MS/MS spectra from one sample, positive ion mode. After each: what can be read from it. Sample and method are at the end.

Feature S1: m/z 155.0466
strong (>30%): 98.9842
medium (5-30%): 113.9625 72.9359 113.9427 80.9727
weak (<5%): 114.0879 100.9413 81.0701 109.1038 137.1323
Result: [M+H]+ of C4H11O4P, probably Diethyl hydrogen phosphate, CCOP(=O)(O)OCC. Likely class: Organic phosphoric acids and derivatives. RT 510 s.
Ranked candidates for C4H11O4P [M+H]+: Diethyl hydrogen phosphate, CCOP(=O)(O)OCC: 87%; none of these: 13%

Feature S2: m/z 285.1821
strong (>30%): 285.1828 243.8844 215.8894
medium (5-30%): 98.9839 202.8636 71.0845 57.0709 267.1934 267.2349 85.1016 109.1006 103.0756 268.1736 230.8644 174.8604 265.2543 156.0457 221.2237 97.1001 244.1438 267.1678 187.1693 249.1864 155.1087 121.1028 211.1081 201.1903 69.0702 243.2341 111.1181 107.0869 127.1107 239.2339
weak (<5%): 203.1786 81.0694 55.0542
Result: Tentative composition C12H30O5P+. This ion alone may not settle the call. RT 511 s.

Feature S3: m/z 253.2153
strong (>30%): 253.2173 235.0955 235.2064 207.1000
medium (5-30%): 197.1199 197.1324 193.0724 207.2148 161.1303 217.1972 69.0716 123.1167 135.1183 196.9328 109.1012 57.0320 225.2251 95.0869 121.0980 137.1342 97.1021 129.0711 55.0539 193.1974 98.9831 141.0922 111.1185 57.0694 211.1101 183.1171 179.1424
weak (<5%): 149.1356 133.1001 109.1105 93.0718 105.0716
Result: Main product ions: 235.2064 C16H27O+, 179.1424 C12H19O+, 123.1167 C9H15+, 109.1012 C8H13+, 57.0694 C4H9+, 55.0539 C4H7+. Tentative composition C16H29O2+. Much of the strong signal is not assigned to this ion. RT 511 s.

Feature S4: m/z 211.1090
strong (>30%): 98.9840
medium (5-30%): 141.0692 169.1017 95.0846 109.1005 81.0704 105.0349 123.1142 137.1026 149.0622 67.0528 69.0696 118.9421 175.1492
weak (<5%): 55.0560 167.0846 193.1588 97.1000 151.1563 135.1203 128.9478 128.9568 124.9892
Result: Assigned ions: 109.1005 C8H13+, 98.9840 H4O4P+, 95.0846 C7H11+, 81.0704 C6H9+, 69.0696 C5H9+, 67.0528 C5H7+. Tentative composition C8H20O4P+. Likely class: Organic phosphoric acids and derivatives. RT 513 s.
Ranked candidates for C8H19O4P [M+H]+: Di-n-butyl phosphate, CCCCOP(=O)(O)OCCCC: 12%; Octyl dihydrogen phosphate, CCCCCCCCOP(=O)(O)O: 5%; none of these: 83%

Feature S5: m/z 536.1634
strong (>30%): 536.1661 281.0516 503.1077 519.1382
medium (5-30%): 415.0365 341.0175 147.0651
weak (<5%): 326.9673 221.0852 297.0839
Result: Reads as siloxane background ion. RT 507 s.

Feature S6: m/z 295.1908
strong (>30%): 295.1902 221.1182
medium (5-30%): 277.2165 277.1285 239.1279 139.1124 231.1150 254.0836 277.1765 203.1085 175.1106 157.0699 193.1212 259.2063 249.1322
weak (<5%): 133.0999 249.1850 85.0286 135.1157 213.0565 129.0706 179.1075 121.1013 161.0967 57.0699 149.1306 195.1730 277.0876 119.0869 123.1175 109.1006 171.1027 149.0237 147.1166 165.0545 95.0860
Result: Composition C17H27O4+; not identified further. A better scan would help confirm this. RT 468 s.

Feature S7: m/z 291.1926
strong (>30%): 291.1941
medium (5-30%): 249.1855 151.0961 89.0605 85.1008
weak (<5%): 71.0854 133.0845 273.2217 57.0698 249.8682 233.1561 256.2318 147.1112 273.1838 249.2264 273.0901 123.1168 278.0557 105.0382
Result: Fragment formulas: 249.1855 C16H25O2+, 85.1008 C6H13+. Tentative composition C18H27O3+. RT 506 s.

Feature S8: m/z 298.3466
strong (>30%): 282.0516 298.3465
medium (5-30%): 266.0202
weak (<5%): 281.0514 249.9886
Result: Tentative composition C20H44N+. Much of the strong signal is not assigned to this ion. RT 491 s.

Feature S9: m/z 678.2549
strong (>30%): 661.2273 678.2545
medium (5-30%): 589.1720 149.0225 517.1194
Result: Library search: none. Tentative formulas, best first: C36H40NO12+ (score 0.26, explains 96%). Losses from the precursor: NH3 to 661.2273. RT 502 s.

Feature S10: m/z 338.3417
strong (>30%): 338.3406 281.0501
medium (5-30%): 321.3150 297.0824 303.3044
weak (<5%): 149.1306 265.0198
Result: Composition C22H44NO+; not identified further. RT 474 s.

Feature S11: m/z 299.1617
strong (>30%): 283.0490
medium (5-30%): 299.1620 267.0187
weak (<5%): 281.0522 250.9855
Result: Composition C17H24NaO3+; not identified further. This ion alone may not settle the call. Much of the strong signal is not assigned to this ion. RT 513 s.

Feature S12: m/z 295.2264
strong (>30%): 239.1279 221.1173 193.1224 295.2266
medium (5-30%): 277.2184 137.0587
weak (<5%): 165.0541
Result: Tentative composition C18H31O3+. A better scan would help confirm this. Much of the strong signal is not assigned to this ion. RT 484 s.

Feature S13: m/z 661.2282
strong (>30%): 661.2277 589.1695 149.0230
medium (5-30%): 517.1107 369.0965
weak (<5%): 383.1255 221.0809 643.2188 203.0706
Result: Tentative composition C36H37O12+. RT 502 s.
Ranked candidates for C36H36O12 [M+H]+: O=C1OCCCCOC(=O)c2ccc(cc2)C(=O)OCCCCOC(=O)c2ccc(cc2)C(=O)OCCCCOC(=O)c2ccc1cc2: 23%; O=C1OCCCCOC(=O)c2cccc(c2)C(=O)OCCCCOC(=O)c2cccc(c2)C(=O)OCCCCOC(=O)c2cccc1c2 (in silico): 3%; none of these: 74%

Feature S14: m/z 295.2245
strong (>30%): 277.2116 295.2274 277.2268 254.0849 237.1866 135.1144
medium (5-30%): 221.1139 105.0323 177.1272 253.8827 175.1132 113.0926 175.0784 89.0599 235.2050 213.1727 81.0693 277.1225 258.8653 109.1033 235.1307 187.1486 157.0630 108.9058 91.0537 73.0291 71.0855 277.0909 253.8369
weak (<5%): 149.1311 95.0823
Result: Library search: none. No formula scored well. Losses from the precursor: H2O to 277.2116. By mass alone: 91.0537 C7H7+, 89.0599 C4H9O2+, 81.0693 C6H9+, 73.0291 C3H5O2+, 71.0855 C5H11+. Often a marker: 89.0599 (polyethylene glycol unit); isomers are possible. RT 457 s.

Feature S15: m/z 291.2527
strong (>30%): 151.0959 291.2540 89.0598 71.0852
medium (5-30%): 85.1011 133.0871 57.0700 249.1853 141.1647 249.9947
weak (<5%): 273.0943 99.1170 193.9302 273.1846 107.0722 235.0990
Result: Peaks explained: 151.0959 C6H15O4+, 71.0852 C5H11+. [M+H]+ of C16H34O4; a weak lead is 2-[2-(2-decoxyethoxy)ethoxy]ethanol, CCCCCCCCCCOCCOCCOCCO or something close to it. Likely class: Organooxygen compounds. RT 512 s.
Ranked candidates for C16H34O4 [M+H]+: 2-[2-(2-decoxyethoxy)ethoxy]ethanol, CCCCCCCCCCOCCOCCOCCO: 70%; none of these: 30%

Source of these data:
Source: Escherichia coli
Instrument: TripleTOF 6600
Strain: W3110
Time: 5 h (logarithmic phase)
Study: Multi-omics of E coli W3110 microbeMASST submission
